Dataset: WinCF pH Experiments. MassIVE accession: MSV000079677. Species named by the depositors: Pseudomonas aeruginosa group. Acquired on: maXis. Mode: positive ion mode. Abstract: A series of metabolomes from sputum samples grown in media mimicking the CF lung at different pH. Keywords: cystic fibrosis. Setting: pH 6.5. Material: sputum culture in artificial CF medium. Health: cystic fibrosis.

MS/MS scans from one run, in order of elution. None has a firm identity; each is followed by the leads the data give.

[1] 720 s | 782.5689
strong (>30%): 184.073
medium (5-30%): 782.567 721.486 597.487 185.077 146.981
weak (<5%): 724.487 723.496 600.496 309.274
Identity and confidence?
Probably PC 36:4, C44H80NO8P, as [M+H]+. Confidence 0.75.
Assigned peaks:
  782.567: C44H81NO8P+ (precursor)
  724.487: C40H71NO8P+
  723.496: C41H72O8P+
  184.073: C5H15NO4P+

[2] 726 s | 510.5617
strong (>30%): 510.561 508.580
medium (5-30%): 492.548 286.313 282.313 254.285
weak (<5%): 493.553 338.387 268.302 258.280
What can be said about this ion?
Tentative composition C34H72NO+. This scan alone may not settle the call.

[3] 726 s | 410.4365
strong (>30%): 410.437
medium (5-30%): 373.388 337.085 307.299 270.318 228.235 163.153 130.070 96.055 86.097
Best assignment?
Tentative composition C27H56NO+. This scan alone may not settle the call.

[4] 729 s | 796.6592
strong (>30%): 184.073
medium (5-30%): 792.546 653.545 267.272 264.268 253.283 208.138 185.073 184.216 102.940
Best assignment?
Tentative composition C47H91NO6P+. Another ion of the same compound would help confirm this. Confidence 0.68.
Assigned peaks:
  264.268: C18H34N+
  184.073: C5H15NO4P+

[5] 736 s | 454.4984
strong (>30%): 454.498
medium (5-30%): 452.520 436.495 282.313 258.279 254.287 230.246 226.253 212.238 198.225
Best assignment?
Tentative composition C30H64NO+.

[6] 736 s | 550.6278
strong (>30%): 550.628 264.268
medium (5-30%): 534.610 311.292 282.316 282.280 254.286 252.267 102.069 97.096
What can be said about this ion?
Tentative composition C38H80N+.

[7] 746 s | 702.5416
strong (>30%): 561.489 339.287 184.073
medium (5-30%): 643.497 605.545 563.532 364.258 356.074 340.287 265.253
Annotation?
Tentative composition C39H77NO7P+. Class: Glycerophospholipids. Confidence 0.75.
Assigned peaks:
  561.489: C36H65O4+
  364.258: C18H39NO4P+
  339.287: C21H39O3+
  265.253: C18H33O+
  184.073: C5H15NO4P+

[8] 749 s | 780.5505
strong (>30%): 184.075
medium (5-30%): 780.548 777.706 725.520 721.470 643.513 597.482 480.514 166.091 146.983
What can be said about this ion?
A weak lead: PC 36:5, C44H78NO8P, [M+H]+. This scan alone may not settle the call. Confidence 0.59.
Assigned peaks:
  780.548: C44H79NO8P+ (precursor)
  480.514: C32H66NO+
  184.075: C12H10NO+
  146.983: C4H4O4P+

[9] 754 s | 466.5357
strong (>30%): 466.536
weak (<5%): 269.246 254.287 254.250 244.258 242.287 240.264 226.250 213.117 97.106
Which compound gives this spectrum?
Tentative composition C32H68N+.

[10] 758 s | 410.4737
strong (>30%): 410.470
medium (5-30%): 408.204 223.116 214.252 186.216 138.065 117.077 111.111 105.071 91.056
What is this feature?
Tentative composition C28H60N+. This scan alone may not settle the call.

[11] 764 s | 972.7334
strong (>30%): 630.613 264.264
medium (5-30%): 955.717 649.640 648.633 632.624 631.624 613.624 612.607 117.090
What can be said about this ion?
The ion is C54H102NO13+. This scan alone may not settle the call.

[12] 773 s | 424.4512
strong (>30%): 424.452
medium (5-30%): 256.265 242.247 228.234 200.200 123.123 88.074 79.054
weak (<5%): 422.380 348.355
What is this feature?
Tentative composition C28H58NO+. This scan alone may not settle the call.

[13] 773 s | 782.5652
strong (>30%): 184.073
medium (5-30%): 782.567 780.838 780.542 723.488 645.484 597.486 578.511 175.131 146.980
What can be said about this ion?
Tentative composition C42H82NNaO8P+. Confidence 0.87.
Assigned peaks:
  782.567: C42H82NNaO8P+ (precursor)
  723.488: C39H73NaO8P+

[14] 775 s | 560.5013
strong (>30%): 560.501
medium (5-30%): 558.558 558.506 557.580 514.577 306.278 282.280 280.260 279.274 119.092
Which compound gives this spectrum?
The ion is C34H67NNaO3+. Another ion of the same compound would help confirm this.

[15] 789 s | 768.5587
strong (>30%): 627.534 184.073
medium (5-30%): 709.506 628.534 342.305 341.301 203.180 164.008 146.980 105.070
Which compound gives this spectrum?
Tentative composition C43H79NO8P+. Class: Glycerophospholipids. Confidence 0.69.
Assigned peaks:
  709.506: C40H72NO7P+•
  627.534: C41H71O4+
  203.180: C15H23+
  184.073: C5H15NO4P+
  105.070: C8H9+
